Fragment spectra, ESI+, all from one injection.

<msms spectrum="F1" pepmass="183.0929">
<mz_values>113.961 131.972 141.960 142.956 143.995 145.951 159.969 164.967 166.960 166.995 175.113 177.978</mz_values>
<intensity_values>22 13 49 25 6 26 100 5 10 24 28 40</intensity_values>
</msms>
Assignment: Likely inorganic or metal-containing ion. A better scan would help confirm this. Estimated probability 0.73. Elutes at 1.5 min.

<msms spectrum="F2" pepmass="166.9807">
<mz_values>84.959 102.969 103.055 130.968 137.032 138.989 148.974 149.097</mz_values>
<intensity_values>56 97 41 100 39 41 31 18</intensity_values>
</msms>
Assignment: Likely inorganic or metal-containing ion. A better scan would help confirm this. Estimated probability 0.66. Elutes at 1.0 min.

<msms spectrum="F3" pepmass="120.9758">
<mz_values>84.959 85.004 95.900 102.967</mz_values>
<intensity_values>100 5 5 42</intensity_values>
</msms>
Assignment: Likely inorganic or metal-containing ion. A better scan would help confirm this. Estimated probability 0.78. Elutes at 1.0 min.

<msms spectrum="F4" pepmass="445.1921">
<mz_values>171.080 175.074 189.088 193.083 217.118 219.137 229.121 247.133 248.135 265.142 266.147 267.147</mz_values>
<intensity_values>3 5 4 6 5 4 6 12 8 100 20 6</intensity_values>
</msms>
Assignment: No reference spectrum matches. Formula candidates: C22H29N4O4S+ (score 0.10, explains 100%). Elutes at 2.5 min.

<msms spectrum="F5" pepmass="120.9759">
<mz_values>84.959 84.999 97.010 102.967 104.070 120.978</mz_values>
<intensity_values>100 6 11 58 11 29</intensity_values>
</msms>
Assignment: Likely inorganic or metal-containing ion. A better scan would help confirm this. Estimated probability 0.61. Elutes at 2.4 min.

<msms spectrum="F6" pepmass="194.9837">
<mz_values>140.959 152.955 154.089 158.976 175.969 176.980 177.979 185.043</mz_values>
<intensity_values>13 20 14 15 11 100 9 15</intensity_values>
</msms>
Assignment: Likely inorganic or metal-containing ion. A better scan would help confirm this. Estimated probability 0.76. Elutes at 1.3 min.

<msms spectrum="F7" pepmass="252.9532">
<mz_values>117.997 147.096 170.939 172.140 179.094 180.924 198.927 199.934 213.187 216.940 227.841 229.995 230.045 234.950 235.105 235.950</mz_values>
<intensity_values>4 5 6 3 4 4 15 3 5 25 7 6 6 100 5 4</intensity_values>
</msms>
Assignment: Likely inorganic or metal-containing ion. Estimated probability 0.80. Elutes at 1.3 min.

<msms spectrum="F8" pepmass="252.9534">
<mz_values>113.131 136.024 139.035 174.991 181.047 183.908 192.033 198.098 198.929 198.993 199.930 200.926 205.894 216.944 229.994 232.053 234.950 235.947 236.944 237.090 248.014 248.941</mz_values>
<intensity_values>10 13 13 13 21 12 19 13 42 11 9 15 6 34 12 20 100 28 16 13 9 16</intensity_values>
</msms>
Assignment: Likely inorganic or metal-containing ion. A better scan would help confirm this. Estimated probability 0.77. Elutes at 2.0 min.

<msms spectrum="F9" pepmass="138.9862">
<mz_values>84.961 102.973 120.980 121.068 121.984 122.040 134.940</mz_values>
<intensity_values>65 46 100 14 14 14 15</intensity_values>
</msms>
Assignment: Likely inorganic or metal-containing ion. A better scan would help confirm this. Estimated probability 0.73. Elutes at 1.5 min.

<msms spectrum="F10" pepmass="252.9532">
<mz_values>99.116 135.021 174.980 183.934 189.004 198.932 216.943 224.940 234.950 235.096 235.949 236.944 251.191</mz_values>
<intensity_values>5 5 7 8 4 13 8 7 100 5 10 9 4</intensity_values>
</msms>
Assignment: Likely inorganic or metal-containing ion. Estimated probability 0.80. Elutes at 1.6 min.

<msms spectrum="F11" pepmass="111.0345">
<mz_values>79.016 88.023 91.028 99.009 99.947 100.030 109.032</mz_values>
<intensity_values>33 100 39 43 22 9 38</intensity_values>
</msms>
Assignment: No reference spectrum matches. No formula scored well. Precursor loses HF to 91.028. Elutes at 2.4 min.

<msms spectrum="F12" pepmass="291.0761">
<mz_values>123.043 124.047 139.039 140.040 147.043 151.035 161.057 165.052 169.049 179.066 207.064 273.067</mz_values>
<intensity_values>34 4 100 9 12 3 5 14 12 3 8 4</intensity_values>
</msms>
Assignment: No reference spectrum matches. Formula candidates: C9H15N4O5S+ (score 0.26, explains 94%). Elutes at 2.1 min.

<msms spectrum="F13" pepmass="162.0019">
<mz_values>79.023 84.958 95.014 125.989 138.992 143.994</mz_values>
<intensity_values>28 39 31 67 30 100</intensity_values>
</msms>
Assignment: Likely inorganic or metal-containing ion. A better scan would help confirm this. Estimated probability 0.70. Elutes at 2.2 min.

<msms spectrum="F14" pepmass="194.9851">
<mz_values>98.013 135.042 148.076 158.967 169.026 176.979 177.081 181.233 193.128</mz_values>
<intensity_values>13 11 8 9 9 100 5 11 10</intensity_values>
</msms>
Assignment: Likely inorganic or metal-containing ion. A better scan would help confirm this. Estimated probability 0.78. Elutes at 1.8 min.

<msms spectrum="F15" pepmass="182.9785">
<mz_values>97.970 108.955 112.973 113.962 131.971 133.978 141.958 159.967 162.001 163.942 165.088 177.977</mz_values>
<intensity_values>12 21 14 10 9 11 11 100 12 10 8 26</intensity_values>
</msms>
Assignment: Likely inorganic or metal-containing ion. Estimated probability 0.80. Elutes at 1.0 min.

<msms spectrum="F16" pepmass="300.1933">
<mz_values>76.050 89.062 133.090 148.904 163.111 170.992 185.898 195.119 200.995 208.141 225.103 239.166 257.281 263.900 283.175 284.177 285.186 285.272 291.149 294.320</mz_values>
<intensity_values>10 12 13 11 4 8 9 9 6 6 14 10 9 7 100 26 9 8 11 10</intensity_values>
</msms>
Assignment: Ion formula probably C19H26NO2+. A better scan would help confirm this. Much of the strong signal is not assigned to this ion. Elutes at 2.1 min.

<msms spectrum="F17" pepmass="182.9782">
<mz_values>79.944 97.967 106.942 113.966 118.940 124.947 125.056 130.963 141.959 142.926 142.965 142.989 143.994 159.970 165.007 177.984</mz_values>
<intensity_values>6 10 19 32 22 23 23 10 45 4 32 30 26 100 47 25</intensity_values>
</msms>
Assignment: Likely inorganic or metal-containing ion. A better scan would help confirm this. Estimated probability 0.75. Elutes at 2.0 min.

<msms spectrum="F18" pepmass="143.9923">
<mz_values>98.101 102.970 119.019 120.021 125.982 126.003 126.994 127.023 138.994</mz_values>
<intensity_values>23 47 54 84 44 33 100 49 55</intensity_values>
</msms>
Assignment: Likely inorganic or metal-containing ion. A better scan would help confirm this. Estimated probability 0.66. Elutes at 1.6 min.

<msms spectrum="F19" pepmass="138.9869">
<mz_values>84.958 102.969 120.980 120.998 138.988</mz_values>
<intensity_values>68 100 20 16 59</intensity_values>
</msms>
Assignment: Ion formula probably C3H7O2S2+. A better scan would help confirm this. Estimated probability 0.72. Elutes at 0.9 min.
Fragment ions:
102.969 C3H3S2+ (loss of 2 H2O)
120.980 C3H5OS2+ (loss of H2O)
138.988 precursor

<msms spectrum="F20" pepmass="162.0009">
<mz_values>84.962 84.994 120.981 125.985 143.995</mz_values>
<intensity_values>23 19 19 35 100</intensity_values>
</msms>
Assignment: Likely inorganic or metal-containing ion. A better scan would help confirm this. Estimated probability 0.78. Elutes at 1.6 min.

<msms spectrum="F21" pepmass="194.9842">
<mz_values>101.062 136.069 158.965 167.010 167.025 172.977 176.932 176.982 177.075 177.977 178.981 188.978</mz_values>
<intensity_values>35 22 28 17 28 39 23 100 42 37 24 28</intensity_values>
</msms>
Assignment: Likely inorganic or metal-containing ion. A better scan would help confirm this. Estimated probability 0.77. Elutes at 0.9 min.

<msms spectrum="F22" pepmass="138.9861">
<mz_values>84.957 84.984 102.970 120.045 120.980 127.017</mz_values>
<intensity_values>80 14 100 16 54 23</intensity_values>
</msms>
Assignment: Likely inorganic or metal-containing ion. A better scan would help confirm this. Estimated probability 0.66. Elutes at 2.1 min.

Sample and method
Source: Homo sapiens
Instrument: maXis
Extract: ethanol-water 1:1
Clinical group: healthy
Method: C18 reverse phase, ESI positive, maXis
Material: facial skin swab
Project: Shiseido skin samples
